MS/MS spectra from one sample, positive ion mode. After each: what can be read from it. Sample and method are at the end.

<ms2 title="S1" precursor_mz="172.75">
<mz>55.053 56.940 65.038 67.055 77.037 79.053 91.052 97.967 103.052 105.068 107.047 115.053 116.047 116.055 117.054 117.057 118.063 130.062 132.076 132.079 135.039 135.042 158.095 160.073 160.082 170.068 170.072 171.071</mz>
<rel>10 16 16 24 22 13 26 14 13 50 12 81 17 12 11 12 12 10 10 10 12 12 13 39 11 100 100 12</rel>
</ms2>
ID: No formula scored well. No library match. Elutes at 12.7 min.

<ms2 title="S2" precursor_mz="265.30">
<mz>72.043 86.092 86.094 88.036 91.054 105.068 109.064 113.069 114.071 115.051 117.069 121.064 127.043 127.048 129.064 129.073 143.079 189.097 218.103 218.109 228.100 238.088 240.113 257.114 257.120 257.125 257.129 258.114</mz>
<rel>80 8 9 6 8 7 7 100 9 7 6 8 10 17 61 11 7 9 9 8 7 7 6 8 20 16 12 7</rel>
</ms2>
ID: No formula scored well. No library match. Elutes at 12.7 min.

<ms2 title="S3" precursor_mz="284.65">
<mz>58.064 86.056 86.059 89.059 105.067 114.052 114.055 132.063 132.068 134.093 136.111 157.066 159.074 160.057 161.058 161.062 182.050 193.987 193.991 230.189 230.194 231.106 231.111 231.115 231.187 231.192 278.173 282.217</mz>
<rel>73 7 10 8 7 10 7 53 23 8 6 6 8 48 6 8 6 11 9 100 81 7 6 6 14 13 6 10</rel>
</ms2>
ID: No formula scored well. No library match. Elutes at 12.7 min.

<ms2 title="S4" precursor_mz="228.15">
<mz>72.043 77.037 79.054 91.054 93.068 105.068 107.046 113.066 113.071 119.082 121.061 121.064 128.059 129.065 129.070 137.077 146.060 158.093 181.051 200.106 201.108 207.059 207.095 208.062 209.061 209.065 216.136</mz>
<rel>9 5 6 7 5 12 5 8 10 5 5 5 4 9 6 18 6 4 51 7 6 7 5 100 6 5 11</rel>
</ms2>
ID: Small ions: 129.070 C10H9+, 79.054 C6H7+. No formula scored well. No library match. Elutes at 12.7 min.

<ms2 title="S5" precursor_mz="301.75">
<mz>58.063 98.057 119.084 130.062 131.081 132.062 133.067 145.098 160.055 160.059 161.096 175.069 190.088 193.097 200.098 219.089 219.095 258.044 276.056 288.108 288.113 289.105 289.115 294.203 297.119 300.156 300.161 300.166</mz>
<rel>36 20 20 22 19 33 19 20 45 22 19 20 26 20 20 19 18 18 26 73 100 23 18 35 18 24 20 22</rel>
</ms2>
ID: No formula scored well. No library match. Elutes at 12.7 min.

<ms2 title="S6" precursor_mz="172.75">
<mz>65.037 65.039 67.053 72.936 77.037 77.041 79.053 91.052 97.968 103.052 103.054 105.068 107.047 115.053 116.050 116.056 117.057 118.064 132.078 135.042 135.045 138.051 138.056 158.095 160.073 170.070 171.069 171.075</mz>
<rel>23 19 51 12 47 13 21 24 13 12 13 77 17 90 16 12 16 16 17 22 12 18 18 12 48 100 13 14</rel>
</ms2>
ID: No formula scored well. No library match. Elutes at 12.7 min.

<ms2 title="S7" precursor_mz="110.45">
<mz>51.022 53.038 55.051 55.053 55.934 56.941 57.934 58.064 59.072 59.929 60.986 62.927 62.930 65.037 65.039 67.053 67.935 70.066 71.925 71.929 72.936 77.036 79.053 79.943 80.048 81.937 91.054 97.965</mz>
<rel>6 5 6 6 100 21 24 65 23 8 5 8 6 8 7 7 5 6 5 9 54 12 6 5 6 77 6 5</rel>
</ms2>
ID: No formula scored well. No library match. Elutes at 12.7 min.

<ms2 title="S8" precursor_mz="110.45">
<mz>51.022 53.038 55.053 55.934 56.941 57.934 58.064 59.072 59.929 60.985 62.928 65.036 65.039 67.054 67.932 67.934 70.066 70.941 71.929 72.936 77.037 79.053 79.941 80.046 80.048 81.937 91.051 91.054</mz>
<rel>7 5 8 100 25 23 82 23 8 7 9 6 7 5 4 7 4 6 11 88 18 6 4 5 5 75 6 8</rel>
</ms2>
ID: No formula scored well. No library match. Elutes at 12.7 min.

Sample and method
Organism listed for the study: Water
Study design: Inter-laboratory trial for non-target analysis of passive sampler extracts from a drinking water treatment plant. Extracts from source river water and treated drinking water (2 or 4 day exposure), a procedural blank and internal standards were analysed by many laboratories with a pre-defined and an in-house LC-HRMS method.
Method: in-house method, reversed-phase LC-HRMS
Material: river water passive sampler extract
